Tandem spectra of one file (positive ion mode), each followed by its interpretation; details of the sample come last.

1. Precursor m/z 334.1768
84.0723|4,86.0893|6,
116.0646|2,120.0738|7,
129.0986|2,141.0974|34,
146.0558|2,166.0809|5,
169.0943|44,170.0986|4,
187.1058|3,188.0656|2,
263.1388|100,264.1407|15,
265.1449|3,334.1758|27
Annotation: Ion C17H24N3O4+, likely [M+H]+ of C17H23N3O4; structure open. A better scan would help confirm this. tR 132 s.
Assigned peaks: 166.0809 C4H12N3O4+; 263.1388 C14H19N2O3+; 334.1758 C17H24N3O4+ (precursor)
Candidates for C17H23N3O4 [M+H]+, with the chance of each: Ala-Pro-Phe, CC(N)C(=O)N1CCCC1C(=O)NC(Cc1ccccc1)C(=O)O, p=37%; not listed, p=63%

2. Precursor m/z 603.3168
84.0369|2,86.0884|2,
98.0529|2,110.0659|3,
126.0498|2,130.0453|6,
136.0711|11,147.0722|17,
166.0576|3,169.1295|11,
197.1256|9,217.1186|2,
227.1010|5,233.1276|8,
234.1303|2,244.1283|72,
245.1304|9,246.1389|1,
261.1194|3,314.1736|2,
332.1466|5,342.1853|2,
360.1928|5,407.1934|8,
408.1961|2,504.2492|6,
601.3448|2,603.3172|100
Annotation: Likely CC(C)C(N)C(=O)N1CCCC1C(=O)NC(Cc1ccc(O)cc1)C(=O)N1CCCC1C(=O)NC(CCC(N)=O)C(=O)O or a close isomer (C29H42N6O8, [M+H]+). Class: Polypeptides. tR 135 s.
Assigned peaks: 136.0711 C3H10N3O3+; 197.1256 C8H15N5O+•; 227.1010 C10H15N2O4+; 233.1276 C13H17N2O2+; 244.1283 C10H18N3O4+; 261.1194 C9H17N4O5+; 603.3172 C29H43N6O8+ (precursor)
Candidates for C29H42N6O8 [M+H]+, with the chance of each: CC(C)C(N)C(=O)N1CCCC1C(=O)NC(Cc1ccc(O)cc1)C(=O)N1CCCC1C(=O)NC(CCC(N)=O)C(=O)O, p=76%; not listed, p=24%

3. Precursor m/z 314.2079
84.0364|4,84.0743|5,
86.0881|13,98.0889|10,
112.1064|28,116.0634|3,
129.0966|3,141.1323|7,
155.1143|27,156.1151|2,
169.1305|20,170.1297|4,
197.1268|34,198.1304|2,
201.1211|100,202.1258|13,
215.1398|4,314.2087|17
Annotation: Composition C15H28N3O4+; not identified further. A better scan would help confirm this. Some main peaks are unassigned, so the spectrum may be mixed. tR 136 s.

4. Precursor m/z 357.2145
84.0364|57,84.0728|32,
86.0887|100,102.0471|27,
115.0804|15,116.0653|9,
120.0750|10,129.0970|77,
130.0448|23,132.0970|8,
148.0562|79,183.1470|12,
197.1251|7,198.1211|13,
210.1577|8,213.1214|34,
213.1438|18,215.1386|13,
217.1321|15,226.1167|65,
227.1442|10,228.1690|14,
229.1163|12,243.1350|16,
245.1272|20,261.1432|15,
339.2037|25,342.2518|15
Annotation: Tentative composition C16H29N4O5+. A better scan would help confirm this. tR 136 s.

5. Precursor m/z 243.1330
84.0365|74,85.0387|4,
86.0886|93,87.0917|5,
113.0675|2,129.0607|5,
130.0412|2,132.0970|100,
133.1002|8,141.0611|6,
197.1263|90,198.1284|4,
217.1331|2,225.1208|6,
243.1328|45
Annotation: Tentative composition C11H19N2O4+. Some main peaks are unassigned, so the spectrum may be mixed. tR 137 s.

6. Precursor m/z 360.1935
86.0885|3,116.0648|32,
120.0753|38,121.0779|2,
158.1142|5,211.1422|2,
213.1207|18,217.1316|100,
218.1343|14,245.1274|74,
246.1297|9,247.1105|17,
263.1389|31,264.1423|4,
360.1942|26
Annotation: Tentatively Pro-Phe-Pro, O=C(NC(Cc1ccccc1)C(=O)N1CCCC1C(=O)O)C1CCCN1 or a related isomer (C19H25N3O4, [M+H]+). Class: Polypeptides. tR 141 s.
Assigned peaks: 120.0753 C3H10N3O2+; 217.1316 C13H17N2O+; 245.1274 C14H17N2O2+; 247.1105 C18H15O+; 263.1389 C14H19N2O3+; 360.1942 C19H26N3O4+ (precursor)
Candidates for C19H25N3O4 [M+H]+, with the chance of each: Pro-Phe-Pro, O=C(NC(Cc1ccccc1)C(=O)N1CCCC1C(=O)O)C1CCCN1, p=66%; Phe-Pro-Pro, NC(Cc1ccccc1)C(=O)N1CCCC1C(=O)N1CCCC1C(=O)O, p=8%; not listed, p=26%

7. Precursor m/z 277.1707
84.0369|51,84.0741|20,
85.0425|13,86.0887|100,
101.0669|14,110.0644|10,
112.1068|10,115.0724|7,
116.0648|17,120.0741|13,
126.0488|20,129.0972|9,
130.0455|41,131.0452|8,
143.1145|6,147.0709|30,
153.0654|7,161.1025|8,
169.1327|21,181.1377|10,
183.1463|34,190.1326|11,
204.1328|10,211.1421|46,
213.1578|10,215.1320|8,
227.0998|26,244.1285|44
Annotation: Tentative composition C19H21N2+. A better scan would help confirm this. Some main peaks are unassigned, so the spectrum may be mixed. tR 144 s.

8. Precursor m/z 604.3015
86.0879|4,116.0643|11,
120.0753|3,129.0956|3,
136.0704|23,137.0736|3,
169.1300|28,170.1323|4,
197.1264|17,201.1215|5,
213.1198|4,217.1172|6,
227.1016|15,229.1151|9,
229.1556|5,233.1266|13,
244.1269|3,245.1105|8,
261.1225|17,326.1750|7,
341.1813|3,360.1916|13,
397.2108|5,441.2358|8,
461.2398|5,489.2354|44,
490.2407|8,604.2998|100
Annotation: Likely beta-casochemotide-1, CC(C)C(NC(=O)C1CCCN1C(=O)C(N)Cc1ccc(O)cc1)C(=O)NC(CCC(=O)O)C(=O)N1CCCC1C(=O)O or a close isomer (C29H41N5O9, [M+H]+). Class: Polypeptides. tR 145 s.
Assigned peaks: 120.0753 C3H10N3O2+; 136.0704 C3H10N3O3+; 213.1198 C5H17N4O5+; 217.1172 C9H17N2O4+; 227.1016 C10H15N2O4+; 229.1151 C5H17N4O6+; 229.1556 C11H21N2O3+; 244.1269 C10H18N3O4+; 245.1105 C8H15N5O4+•; 261.1225 C14H17N2O3+; 326.1750 C20H24NO3+; 360.1916 C19H26N3O4+; 397.2108 C23H29N2O4+; 604.2998 C29H42N5O9+ (precursor)
Candidates for C29H41N5O9 [M+H]+, with the chance of each: beta-casochemotide-1, CC(C)C(NC(=O)C1CCCN1C(=O)C(N)Cc1ccc(O)cc1)C(=O)NC(CCC(=O)O)C(=O)N1CCCC1C(=O)O, p=70%; not listed, p=30%

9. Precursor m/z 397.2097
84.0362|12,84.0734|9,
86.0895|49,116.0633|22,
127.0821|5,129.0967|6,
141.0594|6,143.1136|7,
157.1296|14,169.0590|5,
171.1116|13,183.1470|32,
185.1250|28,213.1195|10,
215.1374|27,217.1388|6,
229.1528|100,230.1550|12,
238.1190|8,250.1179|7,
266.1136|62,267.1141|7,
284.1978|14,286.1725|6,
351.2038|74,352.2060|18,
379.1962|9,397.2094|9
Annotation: Ion C18H29N4O6+, likely [M+H]+ of C18H28N4O6; structure open. tR 146 s.
Assigned peaks: 169.0590 C7H9N2O3+; 171.1116 C8H15N2O2+; 213.1195 C5H17N4O5+; 215.1374 C10H19N2O3+; 229.1528 C11H21N2O3+; 238.1190 C11H16N3O3+; 250.1179 C12H16N3O3+; 266.1136 C12H16N3O4+; 351.2038 C17H27N4O4+; 379.1962 C18H27N4O5+; 397.2094 C18H29N4O6+ (precursor)

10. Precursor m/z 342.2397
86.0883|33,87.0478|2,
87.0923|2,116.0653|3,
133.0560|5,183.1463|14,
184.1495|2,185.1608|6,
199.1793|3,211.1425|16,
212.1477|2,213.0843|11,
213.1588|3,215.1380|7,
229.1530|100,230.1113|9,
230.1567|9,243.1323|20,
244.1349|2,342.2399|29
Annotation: Tentatively diprotin A, CCC(C)C(N)C(=O)N1CCCC1C(=O)NC(C(=O)O)C(C)CC or a related isomer (C17H31N3O4, [M+H]+). A better scan would help confirm this. tR 150 s.
Assigned peaks: 211.1425 C11H19N2O2+; 215.1380 C10H19N2O3+; 229.1530 C11H21N2O3+; 230.1113 C9H16N3O4+; 243.1323 C11H19N2O4+; 342.2399 C17H32N3O4+ (precursor)
Candidates for C17H31N3O4 [M+H]+, with the chance of each: diprotin A, CCC(C)C(N)C(=O)N1CCCC1C(=O)NC(C(=O)O)C(C)CC, p=14%; not listed, p=86%

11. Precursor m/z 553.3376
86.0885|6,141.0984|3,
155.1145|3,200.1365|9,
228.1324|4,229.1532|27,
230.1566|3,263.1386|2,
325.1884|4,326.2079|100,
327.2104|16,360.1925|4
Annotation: Tentatively CCC(C)C(NC(=O)C(N)CC(N)=O)C(=O)N1CCCC1C(=O)N1CCCC1C(=O)NC(CC(C)C)C(=O)O or a related isomer (C26H44N6O7, [M+H]+). Class: Polypeptides. A better scan would help confirm this. tR 157 s.
Assigned peaks: 229.1532 C11H21N2O3+
Candidates for C26H44N6O7 [M+H]+, with the chance of each: CCC(C)C(NC(=O)C(N)CC(N)=O)C(=O)N1CCCC1C(=O)N1CCCC1C(=O)NC(CC(C)C)C(=O)O, p=28%; CCC(C)C(NC(=O)C1CCCN1C(=O)C1CCCN1C(=O)C(NC(=O)C(N)CC(N)=O)C(C)CC)C(=O)O (in silico), p=8%; not listed, p=64%

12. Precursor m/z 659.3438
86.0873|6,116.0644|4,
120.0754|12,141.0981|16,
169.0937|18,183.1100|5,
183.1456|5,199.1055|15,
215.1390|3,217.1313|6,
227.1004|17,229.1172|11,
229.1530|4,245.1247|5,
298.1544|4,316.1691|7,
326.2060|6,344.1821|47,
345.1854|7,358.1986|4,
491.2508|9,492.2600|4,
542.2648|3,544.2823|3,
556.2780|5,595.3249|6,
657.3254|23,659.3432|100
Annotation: Ion C32H47N6O9+, likely [M+H]+ of C32H46N6O9; structure open. tR 157 s.
Assigned peaks: 120.0754 C3H10N3O2+; 183.1100 C7H13N5O+•; 199.1055 C7H13N5O2+•; 215.1390 C10H19N2O3+; 229.1530 C11H21N2O3+; 245.1247 C9H17N4O4+; 298.1544 C17H20N3O2+; 326.2060 C16H28N3O4+; 595.3249 C31H43N6O6+; 659.3432 C32H47N6O9+ (precursor)
Candidates for C32H46N6O9 [M+H]+, with the chance of each: CC(N)C(=O)N1CCCC1C(=O)NC(Cc1ccccc1)C(=O)N1CCCC1C(=O)NC(CCC(=O)O)C(=O)NC(C(=O)O)C(C)C (in silico), p=13%; not listed, p=87%

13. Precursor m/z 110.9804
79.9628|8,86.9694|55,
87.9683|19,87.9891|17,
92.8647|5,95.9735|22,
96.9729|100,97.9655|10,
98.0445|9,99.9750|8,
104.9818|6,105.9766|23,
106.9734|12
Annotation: Reads as inorganic or metal-containing ion. tR 330 s.

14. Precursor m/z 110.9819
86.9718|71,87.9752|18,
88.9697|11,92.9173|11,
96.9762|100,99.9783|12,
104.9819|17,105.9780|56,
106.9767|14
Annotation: Reads as inorganic or metal-containing ion. tR 349 s.

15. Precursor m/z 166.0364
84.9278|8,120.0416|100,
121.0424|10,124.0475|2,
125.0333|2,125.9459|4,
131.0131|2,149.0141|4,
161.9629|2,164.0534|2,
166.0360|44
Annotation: No confident match or formula. tR 353 s.

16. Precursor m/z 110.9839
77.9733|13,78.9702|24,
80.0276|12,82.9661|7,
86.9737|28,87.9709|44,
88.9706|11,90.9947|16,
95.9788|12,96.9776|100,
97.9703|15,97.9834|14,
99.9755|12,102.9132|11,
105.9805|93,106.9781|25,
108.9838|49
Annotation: Reads as inorganic or metal-containing ion. tR 360 s.

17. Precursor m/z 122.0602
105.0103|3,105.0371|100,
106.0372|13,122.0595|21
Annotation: Composition C7H8NO+; not identified further. tR 377 s.

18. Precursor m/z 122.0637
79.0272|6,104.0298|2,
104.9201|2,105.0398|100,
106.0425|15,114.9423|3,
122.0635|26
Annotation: Tentative composition C4H12NOS+. A better scan would help confirm this. tR 400 s.

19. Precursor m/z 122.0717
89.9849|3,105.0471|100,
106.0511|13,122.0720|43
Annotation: Tentative composition C6H8N3+. A better scan would help confirm this. tR 460 s.

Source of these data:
Study organism: Homo sapiens
MS platform: maXis
Material: culture supernatant
Medium: tryptic soy broth
Setting: aerobic
Extract: SPE, 100% methanol elution
Method: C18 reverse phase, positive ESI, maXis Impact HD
Strain: Bacteroides sp. 3 1 19
Study: HMP cultures full set
Accession: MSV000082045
